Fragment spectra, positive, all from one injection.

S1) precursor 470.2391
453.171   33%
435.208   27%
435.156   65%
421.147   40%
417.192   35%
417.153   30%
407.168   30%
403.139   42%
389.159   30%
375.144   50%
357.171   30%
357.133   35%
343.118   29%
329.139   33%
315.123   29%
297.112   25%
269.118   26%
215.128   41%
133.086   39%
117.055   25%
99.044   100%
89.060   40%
Ion C23H36NO9+, likely [M+NH4]+ of C23H32O9; structure open. RT = 394 s

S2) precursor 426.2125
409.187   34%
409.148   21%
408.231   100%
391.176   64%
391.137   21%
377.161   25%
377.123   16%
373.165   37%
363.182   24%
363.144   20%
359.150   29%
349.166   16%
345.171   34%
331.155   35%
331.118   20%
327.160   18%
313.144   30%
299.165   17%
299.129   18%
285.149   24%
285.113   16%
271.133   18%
Ion C21H32NO8+, likely [M+NH4]+ of C21H28O8; structure open. Confidence 0.98. RT = 395 s.
Fragment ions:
  409.187: C21H29O8+ loss of NH3
  391.176: C21H27O7+ loss of H2O + NH3
  377.161: C20H25O7+ loss of CH7NO
  373.165: C21H25O6+ loss of 2 H2O + NH3
  363.182: C20H27O6+ loss of CH5NO2
  363.144: C19H23O7+ loss of C2H9NO
  359.150: C20H23O6+ loss of CH9NO2
  349.166: C19H25O6+ loss of C2H7NO2
  345.171: C20H25O5+ loss of CH7NO3
  331.155: C19H23O5+ loss of C2H9NO3
  331.118: C18H19O6+ loss of C3H13NO2
  327.160: C20H23O4+ loss of CH9NO4
  313.144: C19H21O4+ loss of C2H11NO4
  299.165: C19H23O3+ loss of C2H9NO5
  299.129: C18H19O4+ loss of C3H13NO4
  285.149: C18H21O3+ loss of C3H11NO5

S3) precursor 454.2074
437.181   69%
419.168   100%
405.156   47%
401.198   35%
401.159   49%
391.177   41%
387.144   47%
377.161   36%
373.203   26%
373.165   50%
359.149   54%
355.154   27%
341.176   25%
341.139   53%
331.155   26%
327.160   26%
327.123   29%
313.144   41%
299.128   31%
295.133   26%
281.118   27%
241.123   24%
Ion C22H32NO9+, likely [M+NH4]+ of C22H28O9; structure open. Confidence 0.97. RT = 396 s.
Fragment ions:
  437.181: C22H29O9+ loss of NH3
  405.156: C21H25O8+ loss of CH7NO
  401.159: C22H25O7+ loss of 2 H2O + NH3
  387.144: C21H23O7+ loss of CH9NO2
  377.161: C20H25O7+ loss of C2H7NO2
  373.165: C21H25O6+ loss of CH7NO3
  359.149: C20H23O6+ loss of C2H9NO3
  355.154: C21H23O5+ loss of CH9NO4
  341.176: C21H25O4+ loss of CH7NO5
  341.139: C20H21O5+ loss of C2H11NO4
  331.155: C19H23O5+ loss of C3H9NO4
  327.160: C20H23O4+ loss of C2H9NO5
  327.123: C19H19O5+ loss of C3H13NO4
  313.144: C19H21O4+ loss of C3H11NO5
  295.133: C19H19O3+ loss of C3H13NO6
  241.123: C16H17O2+

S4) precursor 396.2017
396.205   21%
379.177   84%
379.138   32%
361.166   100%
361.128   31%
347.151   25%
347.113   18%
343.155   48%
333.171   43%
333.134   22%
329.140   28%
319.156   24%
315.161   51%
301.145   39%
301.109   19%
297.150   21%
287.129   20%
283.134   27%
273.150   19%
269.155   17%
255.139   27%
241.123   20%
Ion C20H30NO7+, likely [M+NH4]+ of C20H26O7; structure open. RT = 396 s

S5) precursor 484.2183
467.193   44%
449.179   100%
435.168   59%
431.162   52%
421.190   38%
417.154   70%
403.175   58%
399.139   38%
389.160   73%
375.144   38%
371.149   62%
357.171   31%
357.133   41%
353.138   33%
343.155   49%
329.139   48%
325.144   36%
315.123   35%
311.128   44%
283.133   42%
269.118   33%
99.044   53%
Ion C23H34NO10+, likely [M+NH4]+ of C23H30O10; structure open. Confidence 0.94. RT = 399 s.
Fragment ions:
  467.193: C23H31O10+ loss of NH3
  417.154: C22H25O8+ loss of CH9NO2
  403.175: C22H27O7+ loss of CH7NO3
  389.160: C21H25O7+ loss of C2H9NO3
  375.144: C20H23O7+ loss of C3H11NO3
  371.149: C21H23O6+ loss of C2H11NO4
  357.171: C21H25O5+ loss of C2H9NO5
  357.133: C20H21O6+ loss of C3H13NO4
  353.138: C21H21O5+ loss of C2H13NO5
  343.155: C20H23O5+ loss of C3H11NO5
  325.144: C20H21O4+ loss of C3H13NO6
  99.044: C5H7O2+

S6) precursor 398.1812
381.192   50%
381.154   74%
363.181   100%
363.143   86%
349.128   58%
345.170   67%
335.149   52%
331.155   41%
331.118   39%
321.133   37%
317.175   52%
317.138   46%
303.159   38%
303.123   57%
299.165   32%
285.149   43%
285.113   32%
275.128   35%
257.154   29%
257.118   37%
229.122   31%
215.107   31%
Ion C19H28NO8+, likely [M+NH4]+ of C19H24O8; structure open. Confidence 0.97. RT = 403 s.
Fragment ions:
  381.154: C19H25O8+ loss of NH3
  363.143: C19H23O7+ loss of H2O + NH3
  349.128: C18H21O7+ loss of CH7NO
  335.149: C18H23O6+ loss of CH5NO2
  331.118: C18H19O6+ loss of CH9NO2
  321.133: C17H21O6+ loss of C2H7NO2
  317.138: C18H21O5+ loss of CH7NO3
  303.159: C18H23O4+ loss of CH5NO4
  303.123: C17H19O5+ loss of C2H9NO3
  285.149: C18H21O3+ loss of CH7NO5
  285.113: C17H17O4+ loss of C2H11NO4
  275.128: C16H19O4+ loss of C3H9NO4
  257.154: C17H21O2+ loss of C2H7NO6
  257.118: C16H17O3+ loss of C3H11NO5
  229.122: C15H17O2+ loss of C4H11NO6
  215.107: C14H15O2+ loss of C5H13NO6

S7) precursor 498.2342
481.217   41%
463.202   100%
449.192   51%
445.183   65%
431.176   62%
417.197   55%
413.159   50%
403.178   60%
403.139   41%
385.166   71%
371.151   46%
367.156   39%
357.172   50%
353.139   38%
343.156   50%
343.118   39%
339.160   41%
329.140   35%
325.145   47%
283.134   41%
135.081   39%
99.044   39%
Ion C24H36NO10+, likely [M+NH4]+ of C24H32O10; structure open. RT = 405 s

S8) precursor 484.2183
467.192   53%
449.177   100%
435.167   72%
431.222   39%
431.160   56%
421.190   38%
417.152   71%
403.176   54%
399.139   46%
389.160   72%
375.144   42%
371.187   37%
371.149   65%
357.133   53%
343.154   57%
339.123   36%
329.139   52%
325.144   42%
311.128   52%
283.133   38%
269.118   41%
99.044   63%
Ion C23H34NO10+, likely [M+NH4]+ of C23H30O10; structure open. Confidence 0.93. RT = 405 s.
Fragment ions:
  467.192: C23H31O10+ loss of NH3
  403.176: C22H27O7+ loss of CH7NO3
  389.160: C21H25O7+ loss of C2H9NO3
  375.144: C20H23O7+ loss of C3H11NO3
  371.149: C21H23O6+ loss of C2H11NO4
  357.133: C20H21O6+ loss of C3H13NO4
  343.154: C20H23O5+ loss of C3H11NO5
  339.123: C20H19O5+ loss of C3H15NO5
  325.144: C20H21O4+ loss of C3H13NO6
  99.044: C5H7O2+

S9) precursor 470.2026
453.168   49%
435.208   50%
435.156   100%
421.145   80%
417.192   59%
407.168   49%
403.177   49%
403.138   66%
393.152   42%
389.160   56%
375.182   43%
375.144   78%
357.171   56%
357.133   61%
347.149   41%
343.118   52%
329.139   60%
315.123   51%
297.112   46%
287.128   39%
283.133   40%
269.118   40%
Ion C22H32NO10+, likely [M+NH4]+ of C22H28O10; structure open. Confidence 0.95. RT = 406 s.
Fragment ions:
  403.138: C21H23O8+ loss of CH9NO2
  389.160: C21H25O7+ loss of CH7NO3
  375.182: C21H27O6+ loss of CH5NO4
  375.144: C20H23O7+ loss of C2H9NO3
  357.171: C21H25O5+ loss of CH7NO5
  357.133: C20H21O6+ loss of C2H11NO4
  347.149: C19H23O6+ loss of C3H9NO4
  343.118: C19H19O6+ loss of C3H13NO4
  329.139: C19H21O5+ loss of C3H11NO5
  287.128: C17H19O4+ loss of C5H13NO6

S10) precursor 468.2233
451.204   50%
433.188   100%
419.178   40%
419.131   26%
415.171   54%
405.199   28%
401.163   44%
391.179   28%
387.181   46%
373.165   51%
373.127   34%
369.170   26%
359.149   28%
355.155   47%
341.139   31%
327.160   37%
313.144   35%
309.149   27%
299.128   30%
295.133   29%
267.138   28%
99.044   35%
Composition C23H34NO9+; not identified further. Confidence 0.99. RT = 410 s.
Fragment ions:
  405.199: C18H31NO9+•
  387.181: C22H27O6+ loss of CH7NO3
  373.165: C21H25O6+ loss of C2H9NO3
  373.127: C20H21O7+ loss of C3H13NO2
  369.170: C22H25O5+ loss of CH9NO4
  359.149: C20H23O6+ loss of C3H11NO3
  355.155: C21H23O5+ loss of C2H11NO4
  341.139: C20H21O5+ loss of C3H13NO4
  327.160: C20H23O4+ loss of C3H11NO5
  309.149: C20H21O3+ loss of C3H13NO6
  99.044: C5H7O2+

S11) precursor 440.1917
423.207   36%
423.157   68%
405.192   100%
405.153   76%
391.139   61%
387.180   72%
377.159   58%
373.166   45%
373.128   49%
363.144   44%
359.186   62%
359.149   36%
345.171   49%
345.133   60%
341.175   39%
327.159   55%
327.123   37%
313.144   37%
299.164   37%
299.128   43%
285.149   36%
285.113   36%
Ion C21H30NO9+, likely [M+NH4]+ of C21H26O9; structure open. Confidence 0.95. RT = 411 s.
Fragment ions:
  391.139: C20H23O8+ loss of CH7NO
  377.159: C20H25O7+ loss of CH5NO2
  373.128: C20H21O7+ loss of CH9NO2
  363.144: C19H23O7+ loss of C2H7NO2
  359.149: C20H23O6+ loss of CH7NO3
  345.171: C20H25O5+ loss of CH5NO4
  345.133: C19H21O6+ loss of C2H9NO3
  327.159: C20H23O4+ loss of CH7NO5
  327.123: C19H19O5+ loss of C2H11NO4
  313.144: C19H21O4+ loss of C2H9NO5
  299.164: C19H23O3+ loss of C2H7NO6
  299.128: C18H19O4+ loss of C3H11NO5
  285.149: C18H21O3+ loss of C3H9NO6

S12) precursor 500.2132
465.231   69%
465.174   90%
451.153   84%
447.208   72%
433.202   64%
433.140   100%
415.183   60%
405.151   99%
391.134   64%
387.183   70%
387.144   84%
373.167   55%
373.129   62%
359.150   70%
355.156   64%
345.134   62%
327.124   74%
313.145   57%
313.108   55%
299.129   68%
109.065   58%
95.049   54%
Composition C23H34NO11+; not identified further. A better scan would help confirm this. RT = 411 s

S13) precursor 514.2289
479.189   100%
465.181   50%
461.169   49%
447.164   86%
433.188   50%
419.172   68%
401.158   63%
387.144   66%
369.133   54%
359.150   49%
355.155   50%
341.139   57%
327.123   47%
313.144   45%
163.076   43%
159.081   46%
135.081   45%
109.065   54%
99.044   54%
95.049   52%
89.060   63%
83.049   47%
Ion C24H36NO11+, likely [M+NH4]+ of C24H32O11; structure open. Confidence 0.95. RT = 416 s.
Fragment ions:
  447.164: C23H27O9+ loss of CH9NO2
  433.188: C23H29O8+ loss of CH7NO3
  387.144: C21H23O7+ loss of C3H13NO4
  369.133: C21H21O6+ loss of C3H15NO5
  355.155: C21H23O5+ loss of C3H13NO6
  163.076: C10H11O2+
  159.081: C11H11O+
  135.081: C9H11O+
  109.065: C7H9O+
  99.044: C5H7O2+
  95.049: C6H7O+
  89.060: C4H9O2+
  83.049: C5H7O+

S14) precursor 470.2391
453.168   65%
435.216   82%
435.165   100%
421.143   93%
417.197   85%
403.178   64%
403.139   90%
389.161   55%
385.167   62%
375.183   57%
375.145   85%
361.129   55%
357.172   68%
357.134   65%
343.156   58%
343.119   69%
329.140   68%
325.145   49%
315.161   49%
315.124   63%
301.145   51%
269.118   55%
Ion C23H36NO9+, likely [M+NH4]+ of C23H32O9; structure open. RT = 416 s

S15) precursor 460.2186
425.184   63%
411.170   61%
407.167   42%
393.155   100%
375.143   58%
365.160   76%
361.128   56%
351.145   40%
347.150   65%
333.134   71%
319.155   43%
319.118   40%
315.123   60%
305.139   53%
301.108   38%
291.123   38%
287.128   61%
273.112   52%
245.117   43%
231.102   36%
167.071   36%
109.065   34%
Ion C21H34NO10+, likely [M+NH4]+ of C21H30O10; structure open. Confidence 0.88. RT = 417 s.
Fragment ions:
  393.155: C20H25O8+ loss of CH9NO2
  365.160: C19H25O7+ loss of C2H9NO3
  361.128: C19H21O7+ loss of C2H13NO3
  351.145: C18H23O7+ loss of C3H11NO3
  347.150: C19H23O6+ loss of C2H11NO4
  333.134: C18H21O6+ loss of C3H13NO4
  319.155: C18H23O5+ loss of C3H11NO5
  315.123: C18H19O5+ loss of C3H15NO5
  245.117: C15H17O3+
  231.102: C14H15O3+
  167.071: C9H11O3+
  109.065: C7H9O+

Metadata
Source given for the study: environmental samples
Instrument: Q Exactive
Study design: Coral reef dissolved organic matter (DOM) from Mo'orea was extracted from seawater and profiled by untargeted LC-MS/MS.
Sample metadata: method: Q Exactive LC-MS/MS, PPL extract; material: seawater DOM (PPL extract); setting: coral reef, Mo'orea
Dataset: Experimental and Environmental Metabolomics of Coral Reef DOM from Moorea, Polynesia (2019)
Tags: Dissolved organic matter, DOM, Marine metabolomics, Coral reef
